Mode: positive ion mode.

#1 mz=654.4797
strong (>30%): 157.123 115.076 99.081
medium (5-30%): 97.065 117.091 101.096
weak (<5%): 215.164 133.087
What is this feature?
Formula candidates: C33H68NO11+, score 0.62. If right, neutral C33H64O11, [M+NH4]+. If C33H68NO11+: assigned ions: 215.164 C12H23O3+, 157.123 C9H17O2+, 117.091 C6H13O2+, 115.076 C6H11O2+, 101.096 C6H13O+, 99.081 C6H11O+, 97.065 C6H9O+. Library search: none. Observed at 5.5 min.

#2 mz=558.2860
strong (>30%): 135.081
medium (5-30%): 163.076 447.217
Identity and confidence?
Formula candidates: C34H40NO6+, score 0.71. If C34H40NO6+: peaks explained: 447.217 C28H31O5+, 163.076 C10H11O2+, 135.081 C9H11O+. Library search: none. Observed at 5.5 min.

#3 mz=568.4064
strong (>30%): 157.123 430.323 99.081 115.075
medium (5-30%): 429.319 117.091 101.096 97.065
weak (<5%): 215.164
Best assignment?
By mass alone: 157.123 C9H17O2+, 117.091 C6H13O2+, 115.075 C6H11O2+, 101.096 C6H13O+, 99.081 C6H11O+, 97.065 C6H9O+. No formula scored well. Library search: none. Observed at 5.5 min.

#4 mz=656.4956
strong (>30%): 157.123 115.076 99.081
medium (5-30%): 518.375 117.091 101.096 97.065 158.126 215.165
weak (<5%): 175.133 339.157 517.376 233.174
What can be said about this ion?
Ion C33H70NO11+, likely [M+NH4]+ of C33H66O11; structure open. Observed at 5.5 min.
Ranked candidates for C33H66O11 [M+NH4]+: C=CCOCC(C)OCC(C)OCC(C)OCC(C)OCC(C)OCC(C)OCC(C)OCC(C)OCC(C)OCC(C)O (in silico) 0.09; C=CCOC(C)COC(C)COC(C)COC(C)COC(C)COC(C)COC(C)COC(C)COC(C)COC(C)CO (in silico) 0.06; C=CCOCCCOCCCOCCCOCCCOCCCOCCCOCCCOCCCOCCCOCC(C)O 0.05; CCC(C)(C)C(=O)OCC(C)OCC(C)OCC(C)OCC(C)OCC(C)OCC(C)OCC(C)OCC(C)OCC(C)O 0.03; other 0.77
Assigned peaks: 215.165: C12H23O3+; 175.133: C9H19O3+; 157.123: C9H17O2+; 117.091: C6H13O2+; 115.076: C6H11O2+; 101.096: C6H13O+; 99.081: C6H11O+; 97.065: C6H9O+

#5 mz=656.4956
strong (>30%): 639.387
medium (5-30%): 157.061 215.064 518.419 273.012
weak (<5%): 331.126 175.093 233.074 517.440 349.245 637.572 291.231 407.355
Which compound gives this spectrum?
Tentative composition C33H70NO11+. This scan alone may not settle the call. Some main peaks are unassigned, so the spectrum may be mixed. Observed at 5.5 min.

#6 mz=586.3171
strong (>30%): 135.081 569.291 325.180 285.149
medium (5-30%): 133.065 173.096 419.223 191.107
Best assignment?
[M+NH4]+ of C36H40O6; a weak lead is CC(C)(c1ccc(O)cc1)c1ccc(OCC(O)COc2ccc(C(C)(C)c3ccc(OCC4CO4)cc3)cc2)cc1 or something close to it. Class: Benzene and substituted derivatives. Observed at 5.5 min.
Ranked candidates for C36H40O6 [M+NH4]+: CC(C)(c1ccc(O)cc1)c1ccc(OCC(O)COc2ccc(C(C)(C)c3ccc(OCC4CO4)cc3)cc2)cc1 0.39; CC1(C)c2ccc(cc2)OCC(O)COc2ccc(cc2)C(C)(C)c2ccc(cc2)OCC(O)COc2ccc1cc2 0.32; other 0.29
Assigned peaks: 569.291: C36H41O6+ (NH3 lost); 419.223: C27H31O4+; 325.180: C21H25O3+; 285.149: C18H21O3+; 191.107: C12H15O2+; 173.096: C12H13O+; 135.081: C9H11O+; 133.065: C9H9O+

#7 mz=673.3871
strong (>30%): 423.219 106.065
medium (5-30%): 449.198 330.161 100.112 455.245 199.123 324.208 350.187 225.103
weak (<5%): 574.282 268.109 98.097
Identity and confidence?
By mass alone: 106.065 C7H8N+, 100.112 C6H14N+. No formula scored well. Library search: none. Observed at 5.6 min.

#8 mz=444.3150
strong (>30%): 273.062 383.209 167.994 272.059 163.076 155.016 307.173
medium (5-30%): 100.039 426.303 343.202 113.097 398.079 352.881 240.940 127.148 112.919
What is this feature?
By mass alone: 127.148 C9H19+, 113.097 C7H13O+, 100.039 C4H6NO2+. No formula scored well. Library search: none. Observed at 5.6 min.

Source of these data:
Sample origin: Homo sapiens
MS platform: LTQ Orbitrap Velos
Treatment: viral protein NSP5 C145A mutant plasmid
Time: 48 h
Material: cells
Strain: HEK293T
Title: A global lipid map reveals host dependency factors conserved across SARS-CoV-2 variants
